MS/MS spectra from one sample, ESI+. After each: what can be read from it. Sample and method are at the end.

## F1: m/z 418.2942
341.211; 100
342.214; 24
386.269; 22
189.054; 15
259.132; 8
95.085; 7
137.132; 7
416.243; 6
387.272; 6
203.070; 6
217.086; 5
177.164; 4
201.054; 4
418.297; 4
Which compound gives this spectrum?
Neutral losses: CH4O to 386.269. Small ions: 95.085 C7H11+. Tentative formulas, best first: C25H40NO4+, score 0.46. Elutes at 8.1 min.

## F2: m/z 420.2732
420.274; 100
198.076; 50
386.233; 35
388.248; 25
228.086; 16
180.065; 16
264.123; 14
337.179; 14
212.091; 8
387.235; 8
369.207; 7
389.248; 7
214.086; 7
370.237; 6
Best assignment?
C24H38NO5+; most likely C24H37NO5 as [M+H]+. No structure assigned. Estimated probability 0.85. Elutes at 7.9 min.
Peak formulas, by exact mass: 420.274 C24H38NO5+ precursor; 388.248 C23H34NO4+ (CH4O lost); 386.233 C23H32NO4+ (CH6O lost); 370.237 C23H32NO3+ (CH6O2 lost); 264.123 C14H18NO4+; 228.086 C10H14NO5+; 214.086 C13H12NO2+; 212.091 C10H14NO4+; 198.076 C9H12NO4+; 180.065 C9H10NO3+

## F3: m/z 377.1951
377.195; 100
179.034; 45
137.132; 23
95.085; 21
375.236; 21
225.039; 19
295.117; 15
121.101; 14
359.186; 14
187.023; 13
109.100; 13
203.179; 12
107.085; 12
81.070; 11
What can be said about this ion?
C21H29O6+; most likely C21H28O6 as [M+H]+. No structure assigned. Estimated probability 0.79. Elutes at 8.1 min.
Peak formulas, by exact mass: 377.195 C21H29O6+ precursor; 359.186 C21H27O5+ (H2O lost); 295.117 C15H19O6+ (C6H10 lost); 225.039 C10H9O6+; 203.179 C15H23+; 187.023 C7H7O6+; 179.034 C9H7O4+; 121.101 C9H13+; 109.100 C8H13+; 107.085 C8H11+; 95.085 C7H11+; 81.070 C6H9+

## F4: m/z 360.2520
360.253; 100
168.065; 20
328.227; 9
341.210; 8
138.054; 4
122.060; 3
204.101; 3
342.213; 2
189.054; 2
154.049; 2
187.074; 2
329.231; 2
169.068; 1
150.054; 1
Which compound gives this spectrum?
C22H34NO3+; most likely C22H33NO3 as [M+H]+. No structure assigned. Estimated probability 0.83. Elutes at 7.9 min.
Peak formulas, by exact mass: 360.253 C22H34NO3+ precursor; 328.227 C21H30NO2+ (CH4O lost); 204.101 C12H14NO2+; 189.054 C11H9O3+; 187.074 C12H11O2+; 168.065 C8H10NO3+; 154.049 C7H8NO3+; 150.054 C8H8NO2+; 138.054 C7H8NO2+; 122.060 C7H8NO+

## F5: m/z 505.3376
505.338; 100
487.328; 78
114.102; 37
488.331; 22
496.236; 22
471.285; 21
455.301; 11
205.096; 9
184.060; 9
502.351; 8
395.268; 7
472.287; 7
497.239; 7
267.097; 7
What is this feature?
C27H45N4O5+; most likely C27H44N4O5 as [M+H]+. No structure assigned. Estimated probability 0.89. Elutes at 8.0 min.
Peak formulas, by exact mass: 505.338 C27H45N4O5+ precursor; 487.328 C27H43N4O4+ (H2O lost); 455.301 C26H39N4O3+ (CH6O2 lost); 267.097 C12H15N2O5+; 205.096 C11H13N2O2+; 184.060 C8H10NO4+; 114.102 C5H12N3+

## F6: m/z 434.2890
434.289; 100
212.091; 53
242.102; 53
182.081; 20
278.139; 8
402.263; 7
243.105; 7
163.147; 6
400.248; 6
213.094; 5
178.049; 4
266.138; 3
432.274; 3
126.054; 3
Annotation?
C25H40NO5+; most likely C25H39NO5 as [M+H]+. No structure assigned. Estimated probability 0.79. Elutes at 8.0 min.
Peak formulas, by exact mass: 434.289 C25H40NO5+ precursor; 402.263 C24H36NO4+ (CH4O lost); 400.248 C24H34NO4+ (CH6O lost); 278.139 C15H20NO4+; 266.138 C14H20NO4+; 242.102 C11H16NO5+; 212.091 C10H14NO4+; 182.081 C9H12NO3+; 178.049 C9H8NO3+; 163.147 C12H19+; 126.054 C6H8NO2+

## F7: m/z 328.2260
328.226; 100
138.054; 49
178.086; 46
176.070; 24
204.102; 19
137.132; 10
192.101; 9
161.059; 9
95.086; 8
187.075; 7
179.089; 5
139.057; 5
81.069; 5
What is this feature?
Ion formula probably C21H30NO2+. Estimated probability 0.81. Elutes at 7.9 min.
Peak formulas, by exact mass: 328.226 C21H30NO2+ precursor; 204.102 C12H14NO2+; 192.101 C11H14NO2+; 187.075 C12H11O2+; 178.086 C10H12NO2+; 176.070 C10H10NO2+; 161.059 C10H9O2+; 138.054 C7H8NO2+; 95.086 C7H11+; 81.069 C6H9+

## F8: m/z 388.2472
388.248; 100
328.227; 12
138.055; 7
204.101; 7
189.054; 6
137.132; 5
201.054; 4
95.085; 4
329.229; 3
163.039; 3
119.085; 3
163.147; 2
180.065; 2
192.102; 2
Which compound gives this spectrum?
C23H34NO4+; most likely C23H33NO4 as [M+H]+. No structure assigned. Estimated probability 0.85. Elutes at 8.0 min.
Peak formulas, by exact mass: 388.248 C23H34NO4+ precursor; 328.227 C21H30NO2+ (C2H4O2 lost); 204.101 C12H14NO2+; 201.054 C12H9O3+; 192.102 C11H14NO2+; 189.054 C11H9O3+; 180.065 C9H10NO3+; 163.147 C12H19+; 163.039 C9H7O3+; 138.055 C7H8NO2+; 119.085 C9H11+; 95.085 C7H11+

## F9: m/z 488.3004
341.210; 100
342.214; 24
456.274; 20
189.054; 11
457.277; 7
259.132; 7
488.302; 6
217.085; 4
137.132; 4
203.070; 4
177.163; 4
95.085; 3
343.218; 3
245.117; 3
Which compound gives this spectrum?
C28H42NO6+; most likely C28H41NO6 as [M+H]+. No structure assigned. Estimated probability 0.77. Elutes at 8.0 min.
Peak formulas, by exact mass: 488.302 C28H42NO6+ precursor; 456.274 C27H38NO5+ (CH4O lost); 341.210 C22H29O3+; 259.132 C16H19O3+; 217.085 C13H13O3+; 203.070 C12H11O3+; 189.054 C11H9O3+

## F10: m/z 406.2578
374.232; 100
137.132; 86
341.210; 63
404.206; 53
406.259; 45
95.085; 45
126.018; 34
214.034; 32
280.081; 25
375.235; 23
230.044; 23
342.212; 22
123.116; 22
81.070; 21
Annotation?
Ion formula probably C23H36NO5+. Estimated probability 0.57. Elutes at 8.0 min.
Peak formulas, by exact mass: 406.259 C23H36NO5+ precursor; 374.232 C22H32NO4+ (CH4O lost); 341.210 C22H29O3+ (CH7NO2 lost); 126.018 C5H4NO3+; 123.116 C9H15+; 95.085 C7H11+; 81.070 C6H9+

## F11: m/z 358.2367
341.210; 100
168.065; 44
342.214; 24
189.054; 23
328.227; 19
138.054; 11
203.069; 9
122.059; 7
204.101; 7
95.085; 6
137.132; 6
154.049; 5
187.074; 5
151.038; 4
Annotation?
C22H32NO3+; most likely C22H31NO3 as [M+H]+. No structure assigned. Estimated probability 0.87. Elutes at 7.9 min.
Peak formulas, by exact mass: 341.210 C22H29O3+ (NH3 lost); 328.227 C21H30NO2+ (CH2O lost); 204.101 C12H14NO2+; 203.069 C12H11O3+; 189.054 C11H9O3+; 187.074 C12H11O2+; 168.065 C8H10NO3+; 154.049 C7H8NO3+; 138.054 C7H8NO2+; 122.059 C7H8NO+; 95.085 C7H11+

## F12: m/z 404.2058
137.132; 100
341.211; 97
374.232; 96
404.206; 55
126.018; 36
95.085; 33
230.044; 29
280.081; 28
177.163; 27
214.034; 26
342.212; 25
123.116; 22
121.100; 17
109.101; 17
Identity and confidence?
Composition C22H30NO6+; not identified further. A better scan would help confirm this. Estimated probability 0.94. Elutes at 8.0 min.
Peak formulas, by exact mass: 404.206 C22H30NO6+ precursor; 280.081 C13H14NO6+; 230.044 C12H8NO4+; 214.034 C8H8NO6+; 123.116 C9H15+; 121.100 C9H13+; 109.101 C8H13+; 95.085 C7H11+

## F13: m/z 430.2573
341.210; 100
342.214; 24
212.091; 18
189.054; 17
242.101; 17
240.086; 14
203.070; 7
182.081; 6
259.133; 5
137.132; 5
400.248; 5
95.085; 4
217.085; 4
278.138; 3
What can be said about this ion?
Tentative formulas, best first: C25H36NO5+, score 0.48. Elutes at 7.9 min.

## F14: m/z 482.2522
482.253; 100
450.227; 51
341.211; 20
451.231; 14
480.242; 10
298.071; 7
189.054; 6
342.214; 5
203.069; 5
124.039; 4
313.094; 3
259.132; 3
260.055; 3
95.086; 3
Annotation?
Neutral losses: CH4O to 450.227. Small ions: 95.086 C7H11+. Elutes at 7.8 min.

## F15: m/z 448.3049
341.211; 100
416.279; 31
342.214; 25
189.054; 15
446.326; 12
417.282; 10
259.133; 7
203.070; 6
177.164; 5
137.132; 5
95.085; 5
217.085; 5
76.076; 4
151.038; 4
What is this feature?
Ion formula probably C26H42NO5+. Some main peaks are unassigned, so the spectrum may be mixed. Elutes at 8.0 min.

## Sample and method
Species: Ircinia (sponge)
This injection: extract: dichloromethane-methanol (1:1); material: frozen sponge tissue; method: C18 reversed phase, positive ESI, Bruker ImpactII Qq-TOF; setting: Solomon Islands
Dataset: Mass spec data for marine sponges of disparate phylogeny
